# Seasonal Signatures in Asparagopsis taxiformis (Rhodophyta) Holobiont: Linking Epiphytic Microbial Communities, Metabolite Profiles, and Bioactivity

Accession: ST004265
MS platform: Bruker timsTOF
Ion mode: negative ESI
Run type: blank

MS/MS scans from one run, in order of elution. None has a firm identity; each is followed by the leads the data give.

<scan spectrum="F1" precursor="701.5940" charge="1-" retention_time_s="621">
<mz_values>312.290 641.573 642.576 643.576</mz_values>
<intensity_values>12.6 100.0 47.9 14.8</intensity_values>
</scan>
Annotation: Ion formula probably C41H81O8-. This ion alone may not settle the call. (p = 0.65).
Peaks: m/z 641.573 C39H77O6-

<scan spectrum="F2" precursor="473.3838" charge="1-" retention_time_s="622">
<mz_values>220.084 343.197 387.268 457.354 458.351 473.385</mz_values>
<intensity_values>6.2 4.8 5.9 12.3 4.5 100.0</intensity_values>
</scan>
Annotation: Ion formula probably C27H53O6-. This scan alone may not settle the call.

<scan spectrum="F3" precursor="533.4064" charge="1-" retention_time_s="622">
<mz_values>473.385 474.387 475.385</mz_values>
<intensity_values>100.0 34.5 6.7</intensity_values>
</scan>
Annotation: Ion formula probably C29H57O8-. This ion alone may not settle the call. (p = 0.68).
Peaks: m/z 473.385 C27H53O6-

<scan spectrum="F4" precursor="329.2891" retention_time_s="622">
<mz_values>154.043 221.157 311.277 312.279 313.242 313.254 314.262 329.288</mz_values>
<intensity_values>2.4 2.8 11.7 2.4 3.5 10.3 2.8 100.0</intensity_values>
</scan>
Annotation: Ion formula probably C20H41OS-. This scan alone may not settle the call.

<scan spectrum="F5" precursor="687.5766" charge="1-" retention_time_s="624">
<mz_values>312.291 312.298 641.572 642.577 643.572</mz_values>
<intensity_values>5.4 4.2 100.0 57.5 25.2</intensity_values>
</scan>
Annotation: Likely inorganic or metal-containing ion. (p = 0.80)

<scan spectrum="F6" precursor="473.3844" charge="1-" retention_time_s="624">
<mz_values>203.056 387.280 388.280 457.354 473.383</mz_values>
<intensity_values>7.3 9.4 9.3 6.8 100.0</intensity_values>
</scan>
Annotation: Ion formula probably C27H53O6-. This scan alone may not settle the call.

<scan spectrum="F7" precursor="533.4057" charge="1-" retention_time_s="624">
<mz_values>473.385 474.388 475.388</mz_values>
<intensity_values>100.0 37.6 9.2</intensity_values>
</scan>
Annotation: Ion formula probably C29H57O8-. This ion alone may not settle the call. (p = 0.54).
Peaks: m/z 473.385 C27H53O6-

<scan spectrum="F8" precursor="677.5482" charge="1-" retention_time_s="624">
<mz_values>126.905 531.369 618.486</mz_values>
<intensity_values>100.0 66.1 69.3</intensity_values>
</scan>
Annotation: Likely inorganic or metal-containing ion. This scan alone may not settle the call. (p = 0.78)

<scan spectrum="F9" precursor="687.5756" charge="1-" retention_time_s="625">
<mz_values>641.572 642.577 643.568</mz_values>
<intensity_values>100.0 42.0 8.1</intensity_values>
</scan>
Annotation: Likely inorganic or metal-containing ion. (p = 0.80)

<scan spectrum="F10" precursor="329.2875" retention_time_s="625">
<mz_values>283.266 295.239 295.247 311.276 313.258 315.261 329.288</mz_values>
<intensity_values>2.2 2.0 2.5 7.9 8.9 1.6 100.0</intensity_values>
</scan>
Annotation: Ion formula probably C20H41OS-. This scan alone may not settle the call.

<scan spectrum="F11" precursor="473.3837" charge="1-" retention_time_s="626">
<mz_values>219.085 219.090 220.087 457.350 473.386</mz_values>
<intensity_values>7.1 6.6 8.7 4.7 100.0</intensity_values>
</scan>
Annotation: Ion formula probably C27H53O6-. This scan alone may not settle the call.

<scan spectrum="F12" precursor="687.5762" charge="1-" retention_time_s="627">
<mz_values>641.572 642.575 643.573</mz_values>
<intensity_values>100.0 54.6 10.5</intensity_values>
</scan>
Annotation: Likely inorganic or metal-containing ion. (p = 0.80)

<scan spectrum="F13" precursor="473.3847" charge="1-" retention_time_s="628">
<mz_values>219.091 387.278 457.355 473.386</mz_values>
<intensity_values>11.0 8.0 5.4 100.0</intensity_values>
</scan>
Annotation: Ion formula probably C27H53O6-. This scan alone may not settle the call.

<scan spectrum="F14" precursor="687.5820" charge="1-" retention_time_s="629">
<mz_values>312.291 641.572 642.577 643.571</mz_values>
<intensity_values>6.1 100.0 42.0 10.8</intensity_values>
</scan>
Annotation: Ion formula probably C40H79O8-. This scan alone may not settle the call. (p = 0.79).
Peaks: m/z 641.572 C39H77O6-

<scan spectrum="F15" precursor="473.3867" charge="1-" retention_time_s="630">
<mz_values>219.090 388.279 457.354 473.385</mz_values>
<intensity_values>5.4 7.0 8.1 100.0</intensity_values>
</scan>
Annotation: Ion formula probably C27H53O6-. This scan alone may not settle the call.

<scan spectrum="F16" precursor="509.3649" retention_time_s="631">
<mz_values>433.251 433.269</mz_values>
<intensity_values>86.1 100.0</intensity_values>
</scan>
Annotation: Ion formula probably C33H49O4-. This scan alone may not settle the call.

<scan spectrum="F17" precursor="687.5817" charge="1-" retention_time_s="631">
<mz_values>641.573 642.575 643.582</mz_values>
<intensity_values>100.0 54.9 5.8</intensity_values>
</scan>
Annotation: Likely inorganic or metal-containing ion. (p = 0.80)

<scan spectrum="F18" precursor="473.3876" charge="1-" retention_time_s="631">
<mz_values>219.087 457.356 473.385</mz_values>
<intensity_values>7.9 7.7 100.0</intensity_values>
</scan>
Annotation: Ion formula probably C27H53O6-. This scan alone may not settle the call. (p = 0.81).
Peaks: m/z 219.087 C9H15O6-; m/z 473.385 C27H53O6- (precursor)

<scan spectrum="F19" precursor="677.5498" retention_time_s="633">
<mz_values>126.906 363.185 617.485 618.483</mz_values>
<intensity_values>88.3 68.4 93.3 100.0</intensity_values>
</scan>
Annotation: Likely inorganic or metal-containing ion. This scan alone may not settle the call. (p = 0.78)

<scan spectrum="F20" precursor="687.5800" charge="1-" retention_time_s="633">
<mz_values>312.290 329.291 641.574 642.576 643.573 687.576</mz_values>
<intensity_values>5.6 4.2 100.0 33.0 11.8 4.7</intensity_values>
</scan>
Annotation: Likely inorganic or metal-containing ion. (p = 0.80)

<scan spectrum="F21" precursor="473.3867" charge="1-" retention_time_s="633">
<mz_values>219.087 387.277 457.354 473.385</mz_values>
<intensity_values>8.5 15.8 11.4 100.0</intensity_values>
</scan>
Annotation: Ion formula probably C27H53O6-. This scan alone may not settle the call. (p = 0.82).
Peaks: m/z 219.087 C9H15O6-; m/z 387.277 C21H39O6-; m/z 457.354 C26H49O6-; m/z 473.385 C27H53O6- (precursor)

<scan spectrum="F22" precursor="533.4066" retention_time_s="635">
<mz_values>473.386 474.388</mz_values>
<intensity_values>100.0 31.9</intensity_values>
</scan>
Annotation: Ion formula probably C29H57O8-. This ion alone may not settle the call. (p = 0.70).
Peaks: m/z 473.386 C27H53O6-

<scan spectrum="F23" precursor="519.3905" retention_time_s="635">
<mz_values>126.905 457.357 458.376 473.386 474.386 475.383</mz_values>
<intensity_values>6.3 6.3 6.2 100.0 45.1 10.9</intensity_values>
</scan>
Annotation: Ion formula C28H55O8-; adduct and structure open. This scan alone may not settle the call. (p = 0.96).
Peaks: m/z 473.386 C27H53O6-

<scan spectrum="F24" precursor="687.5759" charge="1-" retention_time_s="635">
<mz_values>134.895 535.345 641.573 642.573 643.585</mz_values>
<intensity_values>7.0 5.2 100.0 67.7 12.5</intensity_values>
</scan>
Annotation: Likely inorganic or metal-containing ion. (p = 0.80)

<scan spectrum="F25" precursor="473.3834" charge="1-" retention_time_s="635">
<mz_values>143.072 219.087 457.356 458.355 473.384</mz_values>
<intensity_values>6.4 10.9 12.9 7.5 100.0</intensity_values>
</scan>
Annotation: Ion formula probably C27H53O6-. This scan alone may not settle the call.

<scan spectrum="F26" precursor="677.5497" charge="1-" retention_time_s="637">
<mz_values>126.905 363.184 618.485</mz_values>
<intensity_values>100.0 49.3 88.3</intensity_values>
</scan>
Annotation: Likely inorganic or metal-containing ion. This scan alone may not settle the call. (p = 0.78)

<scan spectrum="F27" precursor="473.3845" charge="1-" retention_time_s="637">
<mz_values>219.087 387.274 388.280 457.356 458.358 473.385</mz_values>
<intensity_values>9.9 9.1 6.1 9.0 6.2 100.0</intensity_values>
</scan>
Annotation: Ion formula C27H53O6-; adduct and structure open. This scan alone may not settle the call.

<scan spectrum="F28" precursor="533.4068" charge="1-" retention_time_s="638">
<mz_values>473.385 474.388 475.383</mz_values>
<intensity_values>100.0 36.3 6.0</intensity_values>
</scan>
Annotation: Ion formula probably C29H57O8-. This ion alone may not settle the call. (p = 0.76).
Peaks: m/z 473.385 C27H53O6-

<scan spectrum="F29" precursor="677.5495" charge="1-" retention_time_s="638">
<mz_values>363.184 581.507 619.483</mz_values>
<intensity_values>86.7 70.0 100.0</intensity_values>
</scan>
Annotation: Ion formula probably C39H78ClO6-. This ion alone may not settle the call.
